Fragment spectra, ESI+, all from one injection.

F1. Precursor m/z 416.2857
381.1555  9
371.2282  30 = C16H35O9+
363.1449  6
353.1865  4
345.1344  4
323.1711  4
318.2794  5
283.1752  4 = C12H27O7+
235.1180  4
191.0917  5 = C8H15O5+
177.1125  15 = C8H17O4+
147.0655  13 = C6H11O4+
133.0861  55 = C6H13O3+
131.0704  6 = C6H11O3+
103.0755  10 = C5H11O2+
103.0391  100 = C4H7O3+
89.0599  62 = C4H9O2+
87.0443  12 = C4H7O2+
-> Ion C18H42NO9+, likely [M+NH4]+ of C18H38O9; structure open. Class: Organooxygen compounds. Estimated probability 0.89. It comes off at 3.6 min.

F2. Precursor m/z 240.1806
223.1543  98 = C10H23O5+
223.0954  5
222.1459  8
222.1117  16
194.1171  8
180.1001  5
179.1283  6 = C8H19O4+
177.1117  9 = C8H17O4+
177.0921  4
176.1057  4
161.1175  8 = C8H17O3+
135.1167  7
135.1015  5 = C6H15O3+
133.0861  51
126.0916  5
117.0911  100 = C6H13O2+
107.0854  7 = C8H11+
89.0599  91 = C4H9O2+
84.0810  13
-> Tentatively 3,6,9,12-Tetraoxatetradecan-1-ol, CCOCCOCCOCCOCCO (C10H22O5, [M+NH4]+). Class: Organooxygen compounds. Estimated probability 0.66. It comes off at 3.7 min.
Possible structures for C10H22O5 [M+NH4]+ (probability): 0.66 3,6,9,12-Tetraoxatetradecan-1-ol, CCOCCOCCOCCOCCO; 0.34 none of these

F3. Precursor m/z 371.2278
354.1612  4
340.2600  32
336.1499  5
322.2495  21
227.1756  4
209.1653  7
177.1124  10 = C8H17O4+
133.0861  58 = C6H13O3+
89.0599  100 = C4H9O2+
-> Likely Octaethylene glycol, OCCOCCOCCOCCOCCOCCOCCOCCO or a close isomer (C16H34O9, [M+H]+). Estimated probability 0.75. It comes off at 3.7 min.
Possible structures for C16H34O9 [M+H]+ (probability): 0.48 Octaethylene glycol, OCCOCCOCCOCCOCCOCCOCCOCCO; 0.52 none of these

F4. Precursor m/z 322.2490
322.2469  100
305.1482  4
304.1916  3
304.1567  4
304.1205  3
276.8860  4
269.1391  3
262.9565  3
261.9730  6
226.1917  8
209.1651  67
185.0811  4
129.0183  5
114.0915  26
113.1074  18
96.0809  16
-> By mass alone: 114.0915 C6H12NO+, 113.1074 C6H13N2+, 96.0809 C6H10N+. Candidate ion formulas, none certain: C18H32N3O2+ (score 0.49, explains 56%). It comes off at 3.7 min.

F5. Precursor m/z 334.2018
334.2023  100 = C19H28NO4+ precursor
317.1494  2
316.1925  2
316.1583  2
316.1225  1
299.1480  1
298.1468  1
290.2123  1 = C18H28NO2+
289.1552  1
288.1624  1
281.1389  1
272.1654  1 = C17H22NO2+
263.1274  1 = C15H19O4+
236.1779  1 = C15H24O2+•
176.1433  2 = C12H18N+
161.0966  1 = C11H13O+
135.0806  1 = C9H11O+
109.0650  1 = C7H9O+
107.0856  1 = C8H11+
99.0442  1 = C5H7O2+
95.0493  1 = C6H7O+
93.0701  1 = C7H9+
-> Ion formula probably C19H28NO4+. Estimated probability 0.79. It comes off at 3.7 min.

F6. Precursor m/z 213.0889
196.0958  8
195.1018  17
185.0711  26
177.0913  17
167.1068  7
154.1228  8
153.0914  10
151.0523  26 = C6H12ClO2+
149.0964  14
135.0806  10
133.0860  13 = C6H13O3+
125.0364  7 = C4H10ClO2+
121.1013  8
119.0856  6
119.0605  7
109.0650  12 = C7H9O+
107.0856  14 = C8H11+
107.0259  100 = C4H8ClO+
99.0442  7 = C5H7O2+
94.0652  7
93.0700  10 = C7H9+
89.0599  64 = C4H9O2+
-> Tentatively 2-[2-[2-(2-chloroethoxy)ethoxy]ethoxy]ethanol, OCCOCCOCCOCCCl (C8H17ClO4, [M+H]+). Class: Organooxygen compounds. Estimated probability 0.52. It comes off at 3.7 min.
Possible structures for C8H17ClO4 [M+H]+ (probability): 0.52 2-[2-[2-(2-chloroethoxy)ethoxy]ethoxy]ethanol, OCCOCCOCCOCCCl; 0.48 none of these

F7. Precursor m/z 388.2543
371.2279  28 = C16H35O9+
343.2688  5
177.1124  20 = C8H17O4+ (piece *CCOCCOCCOCCO)
133.0861  69 = C6H13O3+ (piece *CCOCCOCCO)
89.0599  100 = C4H9O2+ (piece *CCOCCO)
87.0442  5 = C4H7O2+
-> [M+NH4]+ of C16H34O9, probably Octaethylene glycol, OCCOCCOCCOCCOCCOCCOCCOCCO. Class: Organooxygen compounds. Estimated probability 0.90. It comes off at 3.7 min.
Possible structures for C16H34O9 [M+NH4]+ (probability): 0.90 Octaethylene glycol, OCCOCCOCCOCCOCCOCCOCCOCCO; 0.10 none of these

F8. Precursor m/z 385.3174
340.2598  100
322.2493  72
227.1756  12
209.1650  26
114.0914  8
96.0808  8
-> Neutral losses: C2H7N to 340.2598. Candidate ion formulas, none certain: C20H41N4O3+ (score 0.82, explains 100%). The first would be C20H40N4O3 as [M+H]+. If C20H41N4O3+: fragments: 340.2598 C18H34N3O3+, 322.2493 C18H32N3O2+, 227.1756 C12H23N2O2+, 209.1650 C12H21N2O+, 114.0914 C6H12NO+, 96.0808 C6H10N+. It comes off at 3.8 min.

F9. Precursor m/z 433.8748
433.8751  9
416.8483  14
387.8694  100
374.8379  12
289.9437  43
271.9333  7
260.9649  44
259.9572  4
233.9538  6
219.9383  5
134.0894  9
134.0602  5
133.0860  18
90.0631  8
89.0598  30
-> Reads as inorganic or metal-containing ion. Estimated probability 0.80. It comes off at 3.8 min.

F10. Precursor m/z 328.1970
311.1736  13
293.1388  5
177.1126  5 = C8H17O4+
161.0813  7 = C7H13O4+
133.0861  15 = C6H13O3+
117.0547  100 = C5H9O3+
89.0599  27 = C4H9O2+
-> [M+NH4]+ of C13H26O8; a weak lead is COC(=O)COCCOCCOCCOCCOCCO or something close to it. Estimated probability 0.52. It comes off at 3.8 min.
Possible structures for C13H26O8 [M+NH4]+ (probability): 0.24 COC(=O)COCCOCCOCCOCCOCCO; 0.76 none of these

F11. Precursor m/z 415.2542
380.1384  7
362.1278  4
177.1124  11 = C8H17O4+ (piece *CCOCCOCCOCCO)
133.0860  60 = C6H13O3+ (piece *CCOCCOCCO)
109.0651  4 = C7H9O+
95.0493  5 = C6H7O+
89.0599  100 = C4H9O2+ (piece *CCOCCO)
87.0443  6 = C4H7O2+
86.0968  7
-> [M+H]+ of C18H38O10, probably Nonaethylene glycol, OCCOCCOCCOCCOCCOCCOCCOCCOCCO. Class: Organooxygen compounds. Estimated probability 0.87. It comes off at 3.8 min.
Possible structures for C18H38O10 [M+H]+ (probability): 0.87 Nonaethylene glycol, OCCOCCOCCOCCOCCOCCOCCOCCOCCO; 0.13 none of these

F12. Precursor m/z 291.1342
291.1343  100 = C15H19N2O4+ precursor
274.1072  12 = C15H16NO4+
273.1577  8
273.1233  21 = C15H17N2O3+
263.1402  4 = C14H19N2O3+
259.1082  4 = C14H15N2O3+
247.1450  4 = C14H19N2O2+
246.1123  11 = C14H16NO3+
245.1298  27
230.1187  5 = C14H16NO2+
228.1023  6 = C14H14NO2+
202.1228  5 = C13H16NO+
185.0965  4 = C13H13O+
159.1167  4 = C12H15+
157.1012  4 = C12H13+
136.0759  4 = C8H10NO+
135.0804  4 = C9H11O+
133.1012  5 = C10H13+
124.0758  16 = C7H10NO+
122.0601  4 = C7H8NO+
109.0650  4 = C7H9O+
81.0700  4 = C6H9+
-> The ion is C15H19N2O4+. Estimated probability 1.00. It comes off at 3.9 min.

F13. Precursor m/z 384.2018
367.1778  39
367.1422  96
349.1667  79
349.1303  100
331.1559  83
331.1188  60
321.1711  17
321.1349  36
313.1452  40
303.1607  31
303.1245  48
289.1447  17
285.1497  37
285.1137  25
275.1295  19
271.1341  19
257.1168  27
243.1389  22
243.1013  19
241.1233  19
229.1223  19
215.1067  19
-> Ion C19H30NO7+, likely [M+NH4]+ of C19H26O7; structure open. It comes off at 3.9 min.

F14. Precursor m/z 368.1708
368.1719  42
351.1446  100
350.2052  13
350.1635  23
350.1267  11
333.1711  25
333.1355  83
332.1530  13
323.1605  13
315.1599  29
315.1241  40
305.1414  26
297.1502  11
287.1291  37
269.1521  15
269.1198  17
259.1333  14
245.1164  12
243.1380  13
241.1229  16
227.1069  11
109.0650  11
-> The ion is C18H26NO7+. This ion alone may not settle the call. It comes off at 3.9 min.

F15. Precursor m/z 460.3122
235.1180  6 = C10H19O6+
191.0918  4 = C8H15O5+
177.1125  6 = C8H17O4+
147.0653  11 = C6H11O4+
133.0861  20 = C6H13O3+
131.0704  5 = C6H11O3+
103.0755  10 = C5H11O2+
103.0391  100 = C4H7O3+
89.0599  24 = C4H9O2+
87.0442  12 = C4H7O2+
-> Ion C20H46NO10+, likely [M+NH4]+ of C20H42O10; structure open. Class: Organooxygen compounds. Estimated probability 0.75. It comes off at 3.9 min.
Possible structures for C20H42O10 [M+NH4]+ (probability): 0.12 PEG-10EO, CCOCCOCCOCCOCCOCCOCCOCCOCCOCCO; 0.88 none of these

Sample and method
Source given for the study: environmental samples
Instrument: Q Exactive
Study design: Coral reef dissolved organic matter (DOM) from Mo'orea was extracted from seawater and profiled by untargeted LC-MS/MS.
Material: seawater DOM (PPL extract)
Setting: coral reef, Mo'orea
Method: Q Exactive LC-MS/MS, PPL extract
Dataset: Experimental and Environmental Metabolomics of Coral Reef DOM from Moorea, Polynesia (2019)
